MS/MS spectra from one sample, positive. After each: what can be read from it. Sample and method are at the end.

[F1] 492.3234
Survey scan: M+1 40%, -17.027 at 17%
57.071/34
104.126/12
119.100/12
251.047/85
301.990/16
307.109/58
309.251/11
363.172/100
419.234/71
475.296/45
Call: C28H47NO4P+; most likely C28H43O4P as [M+NH4]+. No structure assigned. Retention 4.0 min. Collision energy 35.

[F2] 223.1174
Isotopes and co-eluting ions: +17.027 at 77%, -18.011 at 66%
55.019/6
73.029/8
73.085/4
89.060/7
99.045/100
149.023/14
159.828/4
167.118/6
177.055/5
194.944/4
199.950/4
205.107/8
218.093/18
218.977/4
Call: Best ion formula, uncertain: C9H19O6+. A better scan would help confirm this. Confidence 0.85. Retention 4.0 min. Collision energy 35.
Peaks: 205.107 C9H17O5+ loss of H2O | 99.045 C5H7O2+ | 89.060 C4H9O2+ | 73.029 C3H5O2+ | 55.019 C3H3O+
Ranked candidates for C9H18O6 [M+H]+: 4,6-dihydroxy-2,3,5-trimethoxyhexanal, COC(C=O)C(OC)C(O)C(CO)OC 0.05 | 2,3,6-Tri-O-methyl-mannose, COCC(O)C(O)C(OC)C(C=O)OC 0.05 | none of these 0.90

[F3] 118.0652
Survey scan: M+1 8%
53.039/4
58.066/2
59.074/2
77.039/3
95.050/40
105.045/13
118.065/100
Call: Best ion formula, uncertain: C8H8N+. Retention 3.9 min. Collision energy 35.

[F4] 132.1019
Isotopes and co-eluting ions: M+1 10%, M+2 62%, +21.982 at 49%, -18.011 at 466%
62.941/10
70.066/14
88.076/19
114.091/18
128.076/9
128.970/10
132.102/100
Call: Likely 4-(2-Hydroxyethyl)morpholine, OCCN1CCOCC1 or a close isomer (C6H13NO2, [M+H]+). Confidence 0.71. Retention 4.1 min. Collision energy 35.
Peaks: 132.102 precursor | 114.091 C6H12NO+ loss of H2O | 88.076 C4H10NO+ loss of C2H4O | 70.066 C4H8N+ loss of C2H6O2
Ranked candidates for C6H13NO2 [M+H]+: 4-(2-Hydroxyethyl)morpholine, OCCN1CCOCC1 0.71 | none of these 0.29

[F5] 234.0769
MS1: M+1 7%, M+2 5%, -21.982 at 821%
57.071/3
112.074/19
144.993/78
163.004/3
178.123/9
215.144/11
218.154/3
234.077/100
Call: Tentatively C[N+](C)(CCO)CCCS(=O)(=O)[O-] (C7H17NO4S, [M+Na]+). Confidence 0.54. Retention 3.9 min. Collision energy 35.
Peaks: 234.077 precursor | 144.993 C3H6NaO3S+ loss of C4H11NO | 112.074 C4H11NNaO+
Ranked candidates for C7H17NO4S [M+Na]+: C[N+](C)(CCO)CCCS(=O)(=O)[O-] 0.54 | none of these 0.46

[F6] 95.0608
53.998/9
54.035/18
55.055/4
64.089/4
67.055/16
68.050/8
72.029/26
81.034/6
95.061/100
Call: Neutral losses: HCN to 68.050. No formula scored well. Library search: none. The spectrum may be mixed. Retention 4.0 min. Collision energy 35.

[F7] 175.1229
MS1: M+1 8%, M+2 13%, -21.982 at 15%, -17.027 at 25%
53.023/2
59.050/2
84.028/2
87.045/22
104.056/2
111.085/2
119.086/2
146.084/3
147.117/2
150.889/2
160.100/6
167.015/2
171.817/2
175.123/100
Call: Ion formula C11H15N2+; adduct and structure open. A better scan would help confirm this. Retention 3.9 min. Collision energy 35.

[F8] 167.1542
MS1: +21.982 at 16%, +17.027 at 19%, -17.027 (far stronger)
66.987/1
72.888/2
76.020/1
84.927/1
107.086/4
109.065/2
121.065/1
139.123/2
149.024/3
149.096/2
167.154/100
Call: Best ion formula, uncertain: C10H19N2+. Retention 3.9 min. Collision energy 35.

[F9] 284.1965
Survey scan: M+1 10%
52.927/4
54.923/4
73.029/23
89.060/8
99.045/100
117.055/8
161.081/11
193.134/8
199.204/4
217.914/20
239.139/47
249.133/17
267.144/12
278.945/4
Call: Best ion formula, uncertain: C14H26N3O3+. A better scan would help confirm this. Confidence 0.84. Retention 4.0 min. Collision energy 35.
Peaks: 239.139 C12H19N2O3+ loss of C2H7N | 193.134 C11H17N2O+ loss of C3H9NO2 | 117.055 C5H9O3+ | 99.045 C5H7O2+ | 73.029 C3H5O2+

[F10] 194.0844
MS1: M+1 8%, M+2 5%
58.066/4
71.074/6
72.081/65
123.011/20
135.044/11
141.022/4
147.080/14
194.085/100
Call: Best ion formula, uncertain: C7H16NO3S+. Confidence 0.77. Retention 4.0 min. Collision energy 35.
Peaks: 194.085 precursor | 123.011 C3H7O3S+ loss of C4H9N | 72.081 C4H10N+ | 58.066 C3H8N+

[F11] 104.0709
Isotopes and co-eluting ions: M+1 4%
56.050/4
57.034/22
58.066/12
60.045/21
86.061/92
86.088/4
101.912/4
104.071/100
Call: Likely 3-aminoisobutanoic acid, CC(CN)C(=O)O (C4H9NO2, [M+H]+). Confidence 0.79. Retention 4.1 min. Collision energy 35.
Peaks: 104.071 precursor | 86.061 C4H8NO+ loss of H2O | 60.045 C2H6NO+ loss of C2H4O | 58.066 C3H8N+ loss of CH2O2 | 57.034 C3H5O+ loss of CH5NO | 56.050 C3H6N+ loss of CH4O2
Ranked candidates for C4H9NO2 [M+H]+: 3-aminoisobutanoic acid, CC(CN)C(=O)O 0.79 | none of these 0.21

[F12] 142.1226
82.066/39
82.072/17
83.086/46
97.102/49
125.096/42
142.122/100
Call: C8H16NO+; most likely C8H15NO as [M+H]+. No structure assigned. Confidence 0.83. The spectrum may be mixed. Retention 3.9 min. Collision energy 35.
Peaks: 142.122 precursor | 125.096 C8H13O+ loss of NH3 | 97.102 C7H13+ loss of CH3NO | 83.086 C6H11+ loss of C2H5NO | 82.066 C5H8N+ loss of C3H8O
Ranked candidates for C8H15NO [M+H]+: 3-amino-4,4-dimethylcyclohexan-1-one, CC1(C)CCC(=O)CC1N 0.13 | none of these 0.87

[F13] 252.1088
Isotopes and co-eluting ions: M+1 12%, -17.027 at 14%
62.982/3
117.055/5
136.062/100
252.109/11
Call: Tentatively Deoxyadenosine, Nc1ncnc2c1ncn2C1CC(O)C(CO)O1 (C10H13N5O3, [M+H]+). Confidence 0.56. Retention 3.9 min. Collision energy 35.
Peaks: 252.109 precursor | 136.062 C5H6N5+ | 117.055 C5H9O3+
Ranked candidates for C10H13N5O3 [M+H]+: Deoxyadenosine, Nc1ncnc2c1ncn2C1CC(O)C(CO)O1 0.56 | 5'-deoxyadenosine, CC1OC(n2cnc3c(N)ncnc32)C(O)C1O 0.05 | none of these 0.39

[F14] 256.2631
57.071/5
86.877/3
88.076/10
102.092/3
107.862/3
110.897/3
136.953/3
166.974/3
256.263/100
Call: Best ion formula, uncertain: C16H34NO+. Confidence 0.84. The spectrum may be mixed. Retention 4.0 min. Collision energy 35.
Peaks: 256.263 precursor | 102.092 C5H12NO+ | 88.076 C4H10NO+ | 57.071 C4H9+
Ranked candidates for C16H33NO [M+H]+: 4-Dodecylmorpholine, CCCCCCCCCCCCN1CCOCC1 0.28 | Palmitamide, CCCCCCCCCCCCCCCC(N)=O 0.08 | none of these 0.64

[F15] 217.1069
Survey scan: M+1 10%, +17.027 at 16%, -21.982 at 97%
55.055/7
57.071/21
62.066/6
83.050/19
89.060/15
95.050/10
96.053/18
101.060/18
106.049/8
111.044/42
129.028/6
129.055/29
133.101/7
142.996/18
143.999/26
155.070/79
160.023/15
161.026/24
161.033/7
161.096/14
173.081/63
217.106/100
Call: Best ion formula, uncertain: C10H17O5+. Confidence 0.63. Retention 4.0 min. Collision energy 35.
Peaks: 217.106 precursor | 173.081 C8H13O4+ loss of C2H4O | 155.070 C8H11O3+ loss of C2H6O2 | 129.055 C6H9O3+ loss of C4H8O2 | 111.044 C6H7O2+ | 101.060 C5H9O2+ | 95.050 C6H7O+ | 89.060 C4H9O2+ | 83.050 C5H7O+ | 57.071 C4H9+ | 55.055 C4H7+
Ranked candidates for C10H16O5 [M+H]+: Lactone G (AA-DEG), O=C1CCCCC(=O)OCCOCCO1 0.11 | none of these 0.89

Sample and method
MS platform: Q Exactive
Study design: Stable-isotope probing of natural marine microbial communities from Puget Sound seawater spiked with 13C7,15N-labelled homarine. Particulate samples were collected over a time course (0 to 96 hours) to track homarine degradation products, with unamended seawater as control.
This injection: latitude and longitude as deposited: 48.15 N, 123.01 W; dose: 90 nM; material: marine particulate matter on filter; method: HILIC positive mode DDA; treatment: 13C7,15N-labelled homarine; time: 12 hours; setting: Puget Sound seawater, 8 m depth, summer
Study: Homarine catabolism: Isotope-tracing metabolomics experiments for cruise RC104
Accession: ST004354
